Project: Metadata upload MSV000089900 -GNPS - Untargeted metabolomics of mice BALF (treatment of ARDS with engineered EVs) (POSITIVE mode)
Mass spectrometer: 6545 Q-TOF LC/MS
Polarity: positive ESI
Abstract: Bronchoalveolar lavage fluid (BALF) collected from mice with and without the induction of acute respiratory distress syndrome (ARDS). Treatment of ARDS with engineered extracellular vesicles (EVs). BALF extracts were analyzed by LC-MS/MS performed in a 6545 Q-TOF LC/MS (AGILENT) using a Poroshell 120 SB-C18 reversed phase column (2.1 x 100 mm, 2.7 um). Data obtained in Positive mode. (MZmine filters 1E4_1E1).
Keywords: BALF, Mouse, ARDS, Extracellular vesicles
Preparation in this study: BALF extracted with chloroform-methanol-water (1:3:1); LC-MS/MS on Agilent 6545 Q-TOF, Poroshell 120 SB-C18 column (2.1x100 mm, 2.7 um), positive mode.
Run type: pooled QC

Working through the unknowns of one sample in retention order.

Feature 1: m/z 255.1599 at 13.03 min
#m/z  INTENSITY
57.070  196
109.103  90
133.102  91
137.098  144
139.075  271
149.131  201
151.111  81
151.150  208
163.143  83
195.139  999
C14H23O4+; most likely C14H22O4 as [M+H]+. No structure assigned.
Assigned peaks: 195.139 = C12H19O2+ (loss of C2H4O2); 151.150 = C11H19+ (loss of C3H4O4); 151.111 = C10H15O+ (loss of C4H8O3); 139.075 = C8H11O2+ (loss of C6H12O2); 137.098 = C9H13O+ (loss of C5H10O3); 133.102 = C10H13+ (loss of C4H10O4); 109.103 = C8H13+ (loss of C6H10O4); 57.070 = C4H9+ (loss of C10H14O4)

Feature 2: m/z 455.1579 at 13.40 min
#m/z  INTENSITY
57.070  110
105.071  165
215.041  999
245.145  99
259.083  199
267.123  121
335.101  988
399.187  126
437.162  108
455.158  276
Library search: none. No confident formula.

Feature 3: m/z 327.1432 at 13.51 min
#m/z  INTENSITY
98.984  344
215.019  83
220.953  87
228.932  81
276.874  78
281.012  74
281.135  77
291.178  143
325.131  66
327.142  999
Composition C14H24NaO7+; not identified further. Another ion of the same compound would help confirm this.

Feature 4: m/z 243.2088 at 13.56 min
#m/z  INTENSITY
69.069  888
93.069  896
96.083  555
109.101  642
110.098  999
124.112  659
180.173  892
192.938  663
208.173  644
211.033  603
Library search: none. No confident formula.

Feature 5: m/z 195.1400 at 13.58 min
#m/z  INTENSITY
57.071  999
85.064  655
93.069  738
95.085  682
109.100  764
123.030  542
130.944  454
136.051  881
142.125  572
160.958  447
Tentative composition C12H19O2+. This scan alone may not settle the call.

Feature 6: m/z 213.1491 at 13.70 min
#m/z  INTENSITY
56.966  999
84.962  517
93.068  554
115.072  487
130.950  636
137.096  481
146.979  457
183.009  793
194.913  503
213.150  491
Tentative composition C12H21O3+. Much of the strong signal is not assigned to this ion.

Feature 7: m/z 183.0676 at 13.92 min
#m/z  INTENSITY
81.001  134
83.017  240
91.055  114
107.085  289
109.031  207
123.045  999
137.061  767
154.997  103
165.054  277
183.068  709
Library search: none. No confident formula. Losses from the precursor: CH2O2 to 137.061.

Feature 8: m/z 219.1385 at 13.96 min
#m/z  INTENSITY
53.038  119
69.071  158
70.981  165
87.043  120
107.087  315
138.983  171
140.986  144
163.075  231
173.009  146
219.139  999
Tentative composition C14H19O2+.

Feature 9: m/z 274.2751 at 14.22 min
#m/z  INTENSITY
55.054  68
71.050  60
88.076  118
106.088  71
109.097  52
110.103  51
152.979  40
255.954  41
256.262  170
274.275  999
Composition C16H36NO2+; not identified further.

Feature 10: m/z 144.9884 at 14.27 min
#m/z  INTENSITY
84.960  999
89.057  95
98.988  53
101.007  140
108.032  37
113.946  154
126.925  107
Likely inorganic or metal-containing ion.

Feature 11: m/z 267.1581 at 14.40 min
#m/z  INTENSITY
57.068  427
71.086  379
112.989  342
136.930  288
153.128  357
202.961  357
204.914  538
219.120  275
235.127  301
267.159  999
Tentative composition C13H24NaO4+. Another ion of the same compound would help confirm this. Much of the strong signal is not assigned to this ion.

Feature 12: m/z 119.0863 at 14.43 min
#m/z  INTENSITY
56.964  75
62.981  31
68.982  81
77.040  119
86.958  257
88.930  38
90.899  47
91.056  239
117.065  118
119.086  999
Composition C9H11+; not identified further.

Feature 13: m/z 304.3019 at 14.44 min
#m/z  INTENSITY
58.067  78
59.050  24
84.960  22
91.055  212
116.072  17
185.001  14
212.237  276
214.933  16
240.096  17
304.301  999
Likely Benzododecinium, CCCCCCCCCCCC[N+](C)(C)Cc1ccccc1 or a close isomer (C21H38N, [M]+). Likely class: Benzene and substituted derivatives. This scan alone may not settle the call.
Chance of each structure for C21H38N [M]+: Benzododecinium, CCCCCCCCCCCC[N+](C)(C)Cc1ccccc1, p=0.88; other, p=0.12
Assigned peaks: 304.301 = precursor; 212.237 = C14H30N+ (loss of C7H8); 91.055 = C7H7+

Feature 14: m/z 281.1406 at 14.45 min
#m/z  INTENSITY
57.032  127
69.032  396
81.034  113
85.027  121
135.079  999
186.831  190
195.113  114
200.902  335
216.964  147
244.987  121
Tentative composition C15H21O5+. This scan alone may not settle the call. Much of the strong signal is not assigned to this ion.

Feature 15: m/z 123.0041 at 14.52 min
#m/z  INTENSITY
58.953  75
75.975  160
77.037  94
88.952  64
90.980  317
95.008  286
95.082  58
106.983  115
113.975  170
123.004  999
Likely inorganic or metal-containing ion. This scan alone may not settle the call.

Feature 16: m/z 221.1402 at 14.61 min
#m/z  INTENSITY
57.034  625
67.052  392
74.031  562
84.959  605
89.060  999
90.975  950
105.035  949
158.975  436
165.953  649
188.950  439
Tentative composition C10H21O5+. This scan alone may not settle the call. Much of the strong signal is not assigned to this ion.

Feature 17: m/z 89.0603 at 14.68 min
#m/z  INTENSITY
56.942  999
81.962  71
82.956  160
Tentative composition C4H9O2+. Much of the strong signal is not assigned to this ion.

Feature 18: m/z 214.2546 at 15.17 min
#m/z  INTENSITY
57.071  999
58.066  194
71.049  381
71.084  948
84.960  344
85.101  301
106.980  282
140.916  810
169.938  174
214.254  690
C14H32N+; most likely C14H31N as [M+H]+. No structure assigned.

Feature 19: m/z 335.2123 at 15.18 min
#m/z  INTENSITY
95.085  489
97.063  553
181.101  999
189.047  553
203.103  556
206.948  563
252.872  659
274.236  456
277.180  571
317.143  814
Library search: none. No confident formula.

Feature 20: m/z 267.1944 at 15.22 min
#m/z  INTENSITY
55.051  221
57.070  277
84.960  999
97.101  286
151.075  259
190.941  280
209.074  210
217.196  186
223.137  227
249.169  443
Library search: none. No confident formula.

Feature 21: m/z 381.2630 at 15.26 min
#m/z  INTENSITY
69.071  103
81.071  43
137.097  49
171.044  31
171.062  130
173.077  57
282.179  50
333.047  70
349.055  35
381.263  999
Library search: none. No confident formula.

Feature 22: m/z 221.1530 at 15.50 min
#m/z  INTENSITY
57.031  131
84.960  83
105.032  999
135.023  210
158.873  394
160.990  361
Tentative composition C12H22NaO2+. Another ion of the same compound would help confirm this.

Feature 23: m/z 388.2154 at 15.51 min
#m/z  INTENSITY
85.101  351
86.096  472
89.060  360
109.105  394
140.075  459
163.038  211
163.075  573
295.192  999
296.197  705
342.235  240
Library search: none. Tentative formulas, best first: C22H30NO5+ (score 0.19, explains 69%).

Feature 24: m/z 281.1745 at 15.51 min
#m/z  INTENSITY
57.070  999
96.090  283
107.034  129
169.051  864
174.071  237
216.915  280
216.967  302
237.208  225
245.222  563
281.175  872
Composition C14H26NaO4+; not identified further. Another ion of the same compound would help confirm this. Much of the strong signal is not assigned to this ion.

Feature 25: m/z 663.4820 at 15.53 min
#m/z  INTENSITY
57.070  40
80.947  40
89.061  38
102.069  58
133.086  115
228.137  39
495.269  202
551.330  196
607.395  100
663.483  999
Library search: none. No confident formula.

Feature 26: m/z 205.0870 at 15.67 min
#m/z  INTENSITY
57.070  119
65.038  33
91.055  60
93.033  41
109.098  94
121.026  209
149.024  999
[M+H-H2O]+ of C12H14O4, probably Monobutyl phthalate, CCCCOC(=O)c1ccccc1C(=O)O. Likely class: Benzene and substituted derivatives.
Chance of each structure for C12H14O4 [M+H-H2O]+: Monobutyl phthalate, CCCCOC(=O)c1ccccc1C(=O)O, p=0.75; other, p=0.25
Assigned peaks: 149.024 = C8H5O3+ from *C(=O)c1ccccc1C(=O)O; 93.033 = C6H5O+ (loss of C6H8O2); 91.055 = C7H7+ (loss of C5H6O3); 57.070 = C4H9+ from *CCCC

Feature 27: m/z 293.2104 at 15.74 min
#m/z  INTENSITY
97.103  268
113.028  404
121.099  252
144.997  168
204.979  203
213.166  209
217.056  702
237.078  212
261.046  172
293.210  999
Tentative composition C16H30NaO3+. Another ion of the same compound would help confirm this. Much of the strong signal is not assigned to this ion.

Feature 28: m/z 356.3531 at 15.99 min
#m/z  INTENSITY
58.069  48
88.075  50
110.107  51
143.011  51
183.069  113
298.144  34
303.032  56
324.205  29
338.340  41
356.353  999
Tentative composition C22H46NO2+.

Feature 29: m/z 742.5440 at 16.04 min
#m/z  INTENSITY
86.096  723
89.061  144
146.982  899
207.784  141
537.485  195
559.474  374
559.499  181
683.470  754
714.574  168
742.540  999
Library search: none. No confident formula. Losses from the precursor: C3H9N to 683.470.

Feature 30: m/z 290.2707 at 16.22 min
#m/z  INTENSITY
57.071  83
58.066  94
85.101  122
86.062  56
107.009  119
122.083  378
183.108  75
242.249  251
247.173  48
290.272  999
C16H36NO3+; most likely C16H35NO3 as [M+H]+. No structure assigned.
Chance of each structure: hydroxyhexadecanoate, CCCCCCCCCCCCCCC(O)C(=O)O as [M+NH4]+, p=0.09; 2-(dihexylamino)-2-(hydroxymethyl)propane-1,3-diol, CCCCCCN(CCCCCC)C(CO)(CO)CO as [M+H]+, p=0.03; other, p=0.88
Assigned peaks: 290.272 = precursor; 242.249 = C15H32NO+ (loss of CH4O2); 122.083 = C4H12NO3+ (loss of C12H24); 85.101 = C6H13+; 58.066 = C3H8N+; 57.071 = C4H9+

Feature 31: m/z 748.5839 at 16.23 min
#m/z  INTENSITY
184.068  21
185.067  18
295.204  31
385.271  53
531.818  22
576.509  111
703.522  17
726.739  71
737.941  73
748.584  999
Tentative composition C41H83NO8P+. This scan alone may not settle the call.

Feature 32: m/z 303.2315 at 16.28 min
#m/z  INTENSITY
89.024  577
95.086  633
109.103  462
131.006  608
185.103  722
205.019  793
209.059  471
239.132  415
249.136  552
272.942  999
Composition C18H32NaO2+; not identified further. Another ion of the same compound would help confirm this. Much of the strong signal is not assigned to this ion.

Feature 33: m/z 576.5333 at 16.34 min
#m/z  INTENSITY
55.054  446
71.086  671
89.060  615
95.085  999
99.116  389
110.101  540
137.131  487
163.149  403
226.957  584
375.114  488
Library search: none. No confident formula.

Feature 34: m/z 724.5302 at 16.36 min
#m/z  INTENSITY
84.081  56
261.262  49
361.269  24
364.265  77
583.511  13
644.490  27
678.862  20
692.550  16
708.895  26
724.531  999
C41H75NO7P+; most likely C41H74NO7P as [M+H]+. No structure assigned.
